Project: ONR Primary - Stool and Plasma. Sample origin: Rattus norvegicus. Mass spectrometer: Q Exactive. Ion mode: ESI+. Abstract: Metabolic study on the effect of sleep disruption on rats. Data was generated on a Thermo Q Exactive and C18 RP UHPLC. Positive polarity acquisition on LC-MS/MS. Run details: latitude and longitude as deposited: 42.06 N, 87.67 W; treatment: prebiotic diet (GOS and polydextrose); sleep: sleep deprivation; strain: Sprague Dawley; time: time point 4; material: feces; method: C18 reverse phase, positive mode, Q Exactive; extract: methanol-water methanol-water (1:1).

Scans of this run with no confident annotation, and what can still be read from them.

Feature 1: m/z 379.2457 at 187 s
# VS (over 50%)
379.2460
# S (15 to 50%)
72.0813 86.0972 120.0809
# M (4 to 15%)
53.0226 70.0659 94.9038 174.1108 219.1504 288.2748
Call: Small ions: 120.0809 C8H10N+, 72.0813 C4H10N+.

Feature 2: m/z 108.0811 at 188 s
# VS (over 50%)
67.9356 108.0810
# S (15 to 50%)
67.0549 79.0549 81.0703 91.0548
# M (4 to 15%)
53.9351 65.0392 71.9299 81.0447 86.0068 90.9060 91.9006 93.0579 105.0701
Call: Tentative composition C7H10N+. Possibly formed in the source. Estimated probability 0.89.
Peak assignments: 108.0810: C7H10N+ (precursor) | 93.0579: C6H7N+• | 91.0548: C7H7+ (loss of NH3) | 81.0703: C6H9+ (loss of HCN) | 79.0549: C6H7+ (loss of CH3N) | 67.0549: C5H7+ (loss of C2H3N) | 65.0392: C5H5+ (loss of C2H5N)

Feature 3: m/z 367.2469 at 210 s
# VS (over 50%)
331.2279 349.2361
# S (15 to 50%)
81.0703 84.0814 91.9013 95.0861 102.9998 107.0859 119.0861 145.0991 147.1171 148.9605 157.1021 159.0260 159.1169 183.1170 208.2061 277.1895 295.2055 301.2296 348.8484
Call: Neutral losses: H2O to 349.2361. Small ions: 159.1169 C12H15+, 147.1171 C11H15+, 119.0861 C9H11+, 107.0859 C8H11+, 95.0861 C7H11+, 81.0703 C6H9+.

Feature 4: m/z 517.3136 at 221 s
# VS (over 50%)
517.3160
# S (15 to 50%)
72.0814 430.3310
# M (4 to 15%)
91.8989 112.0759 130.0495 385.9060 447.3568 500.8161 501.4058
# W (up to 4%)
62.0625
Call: Tentative composition C28H46NaO7+. This scan alone may not settle the call.

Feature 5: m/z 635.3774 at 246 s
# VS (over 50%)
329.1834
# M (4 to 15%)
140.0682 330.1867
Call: The ion is C34H52N4NaO6+. This scan alone may not settle the call. Estimated probability 0.96.
Peak assignments: 329.1834: C17H26N2NaO3+ | 140.0682: C5H11NNaO2+

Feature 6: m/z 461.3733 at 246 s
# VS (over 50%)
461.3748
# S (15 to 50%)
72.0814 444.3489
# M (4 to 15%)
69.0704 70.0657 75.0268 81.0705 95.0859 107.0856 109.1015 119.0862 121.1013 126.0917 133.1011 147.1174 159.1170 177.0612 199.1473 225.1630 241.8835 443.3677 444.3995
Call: Ion C28H49N2O3+, likely [M+H]+ of C28H48N2O3; structure open. Estimated probability 0.84.
Structure candidates for C28H48N2O3 [M+H]+, most likely first: 13% CC(=CCC(=O)NCCCCN)C1CCC2C3C(O)CC4CC(O)CCC4(C)C3CCC12C (in silico) | 87% something else
Peak assignments: 461.3748: C28H49N2O3+ (precursor) | 444.3489: C28H46NO3+ (loss of NH3) | 225.1630: C17H21+ | 199.1473: C15H19+ | 159.1170: C12H15+ | 147.1174: C11H15+ | 133.1011: C10H13+ | 126.0917: C7H12NO+ | 121.1013: C9H13+ | 119.0862: C9H11+ | 109.1015: C8H13+ | 107.0856: C8H11+ | 95.0859: C7H11+ | 81.0705: C6H9+ | 72.0814: C4H10N+ | 70.0657: C4H8N+ | 69.0704: C5H9+

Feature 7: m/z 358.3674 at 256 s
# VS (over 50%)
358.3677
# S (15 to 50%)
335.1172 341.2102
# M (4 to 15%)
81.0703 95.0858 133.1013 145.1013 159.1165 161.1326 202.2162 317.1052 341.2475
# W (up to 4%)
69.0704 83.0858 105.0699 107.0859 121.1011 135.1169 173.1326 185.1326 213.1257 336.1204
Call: Tentative composition C22H48NO2+. This spectrum alone may not be enough to confirm it.

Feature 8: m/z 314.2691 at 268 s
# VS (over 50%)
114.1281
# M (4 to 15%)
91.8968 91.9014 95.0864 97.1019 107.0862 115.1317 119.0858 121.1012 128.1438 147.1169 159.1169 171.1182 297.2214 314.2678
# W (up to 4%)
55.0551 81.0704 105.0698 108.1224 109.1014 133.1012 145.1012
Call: Tentative composition C18H36NO3+. Estimated probability 0.90.
Peak assignments: 314.2678: C18H36NO3+ (precursor) | 159.1169: C12H15+ | 147.1169: C11H15+ | 128.1438: C8H18N+ | 121.1012: C9H13+ | 119.0858: C9H11+ | 114.1281: C7H16N+ | 107.0862: C8H11+ | 97.1019: C7H13+ | 95.0864: C7H11+

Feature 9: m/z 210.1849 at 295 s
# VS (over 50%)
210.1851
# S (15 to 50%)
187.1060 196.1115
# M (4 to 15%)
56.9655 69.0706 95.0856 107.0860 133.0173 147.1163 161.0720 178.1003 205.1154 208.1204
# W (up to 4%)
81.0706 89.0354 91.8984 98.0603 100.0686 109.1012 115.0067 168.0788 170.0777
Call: Tentative composition C13H24NO+. Another ion of the same compound would help confirm this.

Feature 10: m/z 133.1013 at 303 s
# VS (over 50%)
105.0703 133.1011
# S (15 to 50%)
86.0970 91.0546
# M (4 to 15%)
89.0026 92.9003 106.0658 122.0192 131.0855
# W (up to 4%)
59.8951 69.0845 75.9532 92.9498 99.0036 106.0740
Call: Neutral losses: C2H4 to 105.0703, C3H6 to 91.0546. Small ions: 131.0855 C10H11+, 105.0703 C8H9+, 91.0546 C7H7+.

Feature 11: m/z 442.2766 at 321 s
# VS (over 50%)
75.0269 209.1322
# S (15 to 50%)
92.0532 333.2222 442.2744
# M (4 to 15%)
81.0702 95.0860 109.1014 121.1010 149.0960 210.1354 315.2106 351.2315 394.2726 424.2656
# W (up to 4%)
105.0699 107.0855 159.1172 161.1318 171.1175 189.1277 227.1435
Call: Small ions: 149.0960 C10H13O+, 121.1010 C9H13+, 109.1014 C8H13+, 95.0860 C7H11+, 81.0702 C6H9+. Ranked ion formulas (unconfirmed): C27H40NO2S+ (86% of fragment height).

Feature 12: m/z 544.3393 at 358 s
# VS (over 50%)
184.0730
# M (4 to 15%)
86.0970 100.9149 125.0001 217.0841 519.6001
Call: Tentatively the lipid LPC 20:4 (C28H50NO7P, [M+H]+). Estimated probability 0.52.
Peak assignments: 217.0841: C6H18O6P+ | 184.0730: C5H15NO4P+ | 125.0001: C2H6O4P+ | 86.0970: C5H12N+

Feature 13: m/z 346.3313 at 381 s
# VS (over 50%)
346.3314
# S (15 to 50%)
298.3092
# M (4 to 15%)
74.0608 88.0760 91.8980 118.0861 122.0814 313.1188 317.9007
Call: The ion is C20H44NO3+. This scan alone may not settle the call.
